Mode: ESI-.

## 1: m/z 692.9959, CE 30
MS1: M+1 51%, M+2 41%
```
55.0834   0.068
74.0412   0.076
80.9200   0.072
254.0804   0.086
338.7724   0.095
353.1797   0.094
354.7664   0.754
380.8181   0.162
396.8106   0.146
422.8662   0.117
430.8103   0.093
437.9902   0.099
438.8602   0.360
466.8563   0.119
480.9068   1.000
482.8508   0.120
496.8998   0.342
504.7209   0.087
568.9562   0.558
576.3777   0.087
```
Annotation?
Reads as inorganic or metal-containing ion. Estimated probability 0.80. tR 1088 s.

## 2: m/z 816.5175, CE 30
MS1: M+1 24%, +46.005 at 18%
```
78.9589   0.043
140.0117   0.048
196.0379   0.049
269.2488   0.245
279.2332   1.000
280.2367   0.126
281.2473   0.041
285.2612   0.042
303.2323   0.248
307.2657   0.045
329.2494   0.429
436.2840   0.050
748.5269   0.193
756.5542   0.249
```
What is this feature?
Probably PE O-38:6, C43H76NO7P, as [M-H+HCOONa]-. This ion alone may not settle the call. Estimated probability 0.87. tR 1090 s.
Peak assignments: m/z 329.2494 C22H33O2-; m/z 303.2323 C20H31O2-; m/z 279.2332 C18H31O2-; m/z 269.2488 C17H33O2-; m/z 78.9589 O3P-

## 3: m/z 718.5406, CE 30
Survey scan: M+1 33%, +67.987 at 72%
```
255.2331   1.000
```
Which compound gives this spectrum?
Likely formula C39H78NO8P ([M-H]-, ion C39H77NO8P-). Estimated probability 0.74. tR 1090 s.
Peak assignments: m/z 255.2331 C16H31O2-
Ranked candidates for C39H78NO8P [M-H]-: PE-NMe2(16:0/16:0), CCCCCCCCCCCCCCCC(=O)OCC(COP(=O)(O)OCCN(C)C)OC(=O)CCCCCCCCCCCCCCC: 0.23; not listed: 0.77

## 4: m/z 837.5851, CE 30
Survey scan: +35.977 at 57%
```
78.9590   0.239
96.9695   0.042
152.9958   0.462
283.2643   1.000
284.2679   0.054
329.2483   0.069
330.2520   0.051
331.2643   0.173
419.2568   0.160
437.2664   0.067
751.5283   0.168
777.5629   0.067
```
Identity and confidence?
A weak lead: PE O-40:6, C45H80NO7P, [M+CH3COO]-. The selected precursor is its M+1 isotope peak. Estimated probability 0.68. tR 1094 s.

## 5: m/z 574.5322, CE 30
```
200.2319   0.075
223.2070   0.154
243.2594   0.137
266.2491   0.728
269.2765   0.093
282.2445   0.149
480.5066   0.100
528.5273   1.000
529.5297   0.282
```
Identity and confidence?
Mass differences fit CH2O2 to 528.5273. No formula scored well. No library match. tR 1094 s.

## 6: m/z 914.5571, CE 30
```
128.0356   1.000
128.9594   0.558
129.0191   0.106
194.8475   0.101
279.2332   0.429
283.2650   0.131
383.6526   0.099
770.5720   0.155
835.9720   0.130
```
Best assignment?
No formula scored well. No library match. tR 1120 s.

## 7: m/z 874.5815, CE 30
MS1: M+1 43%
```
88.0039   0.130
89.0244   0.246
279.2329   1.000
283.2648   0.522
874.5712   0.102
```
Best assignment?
Probably PS 38:2, C44H82NO10P, as [M+CH3COO]-. This ion alone may not settle the call. Estimated probability 0.80. tR 1121 s.
Peak assignments: m/z 874.5712 C46H85NO12P- (precursor); m/z 283.2648 C18H35O2-; m/z 279.2329 C18H31O2-; m/z 89.0244 C3H5O3-; m/z 88.0039 C2H2NO3-

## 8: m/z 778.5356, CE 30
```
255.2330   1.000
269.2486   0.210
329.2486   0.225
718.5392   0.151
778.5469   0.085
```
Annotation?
Likely formula C44H78NO8P ([M-H]-, ion C44H77NO8P-). Class: Glycerophospholipids. Estimated probability 0.97. The spectrum may be mixed. tR 1122 s.
Peak assignments: m/z 778.5469 C44H77NO8P- (precursor); m/z 329.2486 C22H33O2-; m/z 269.2486 C17H33O2-; m/z 255.2330 C16H31O2-
Ranked candidates for C44H78NO8P [M-H]-: PE-NMe(16:0/22:5(4Z,7Z,10Z,13Z,16Z)), CCCCCC=CCC=CCC=CCC=CCC=CCCC(=O)OC(COC(=O)CCCCCCCCCCCCCCC)COP(=O)(O)OCCNC: 0.11; PE-NMe(22:5(4Z,7Z,10Z,13Z,16Z)/16:0), CCCCCC=CCC=CCC=CCC=CCC=CCCC(=O)OCC(COP(=O)(O)OCCNC)OC(=O)CCCCCCCCCCCCCCC: 0.07; not listed: 0.82

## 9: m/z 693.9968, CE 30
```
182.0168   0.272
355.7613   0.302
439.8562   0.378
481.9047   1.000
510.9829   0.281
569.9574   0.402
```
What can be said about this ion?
Reads as inorganic or metal-containing ion. Estimated probability 0.65. tR 1123 s.

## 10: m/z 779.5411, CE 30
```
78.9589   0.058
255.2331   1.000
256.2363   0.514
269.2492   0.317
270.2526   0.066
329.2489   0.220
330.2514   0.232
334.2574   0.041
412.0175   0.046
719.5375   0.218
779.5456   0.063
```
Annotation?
Tentatively PE-NMe(18:0/20:5(5Z,8Z,11Z,14Z,17Z)), CCC=CCC=CCC=CCC=CCC=CCCCC(=O)OC(COC(=O)CCCCCCCCCCCCCCCCC)COP(=O)(O)OCCNC or a related isomer (C44H78NO8P, [M-H]-). Class: Glycerophospholipids. The selected precursor is its M+1 isotope peak. Estimated probability 0.51. tR 1123 s.

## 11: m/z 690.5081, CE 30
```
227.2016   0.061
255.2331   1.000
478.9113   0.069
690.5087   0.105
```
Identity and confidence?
Likely formula C37H74NO8P ([M-H]-, ion C37H73NO8P-). Class: Glycerophospholipids. Estimated probability 0.99. tR 1124 s.
Peak assignments: m/z 690.5087 C37H73NO8P- (precursor); m/z 255.2331 C16H31O2-; m/z 227.2016 C14H27O2-

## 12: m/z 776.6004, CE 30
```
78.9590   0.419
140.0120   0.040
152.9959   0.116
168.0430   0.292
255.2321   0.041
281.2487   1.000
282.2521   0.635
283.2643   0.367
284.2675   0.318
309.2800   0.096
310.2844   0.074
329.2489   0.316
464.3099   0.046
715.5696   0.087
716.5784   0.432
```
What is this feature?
Probably SM 36:1;O2, C41H83N2O6P, as [M+HCOO]-. The selected precursor is its M+1 isotope peak. Estimated probability 0.73. The spectrum may be mixed. tR 1124 s.

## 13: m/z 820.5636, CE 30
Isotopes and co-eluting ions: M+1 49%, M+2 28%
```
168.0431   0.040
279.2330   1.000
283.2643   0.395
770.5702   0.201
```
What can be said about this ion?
A weak lead: PC 36:2, C44H84NO8P, [M+Cl]-. Estimated probability 0.67. tR 1124 s.
Peak assignments: m/z 283.2643 C18H35O2-; m/z 279.2330 C18H31O2-

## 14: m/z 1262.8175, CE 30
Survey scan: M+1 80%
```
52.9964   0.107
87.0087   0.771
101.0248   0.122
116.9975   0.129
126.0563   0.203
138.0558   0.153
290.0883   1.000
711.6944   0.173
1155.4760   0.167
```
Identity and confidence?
Likely formula C65H118N2O21 ([M-H]-, ion C65H117N2O21-). The selected precursor is its M+1 isotope peak. Estimated probability 0.75. tR 1125 s.

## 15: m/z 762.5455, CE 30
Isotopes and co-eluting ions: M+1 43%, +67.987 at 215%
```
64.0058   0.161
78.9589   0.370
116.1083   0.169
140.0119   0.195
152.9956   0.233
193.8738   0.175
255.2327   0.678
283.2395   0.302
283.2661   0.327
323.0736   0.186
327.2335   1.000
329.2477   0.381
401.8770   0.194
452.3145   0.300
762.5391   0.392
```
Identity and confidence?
Likely formula C44H78NO7P ([M-H]-, ion C44H77NO7P-). Class: Glycerophospholipids. Estimated probability 0.85. tR 1128 s.
Peak assignments: m/z 762.5391 C44H77NO7P- (precursor); m/z 452.3145 C22H47NO6P-; m/z 329.2477 C22H33O2-; m/z 327.2335 C22H31O2-; m/z 255.2327 C16H31O2-; m/z 152.9956 C3H6O5P-; m/z 140.0119 C2H7NO4P-; m/z 116.1083 C6H14NO-; m/z 78.9589 O3P-

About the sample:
Mass spectrometer: Thermo Q Exactive Orbitrap
Run type: pooled QC
Method: negative mode
Sample: sample source: Heart; treatment: High Fat Diet; chromatography: Reversed phase; Imtakt Cadenza CD-C18 (150 x 2.1mm, 3um); genotype: CHCHD10 S55L Het
Data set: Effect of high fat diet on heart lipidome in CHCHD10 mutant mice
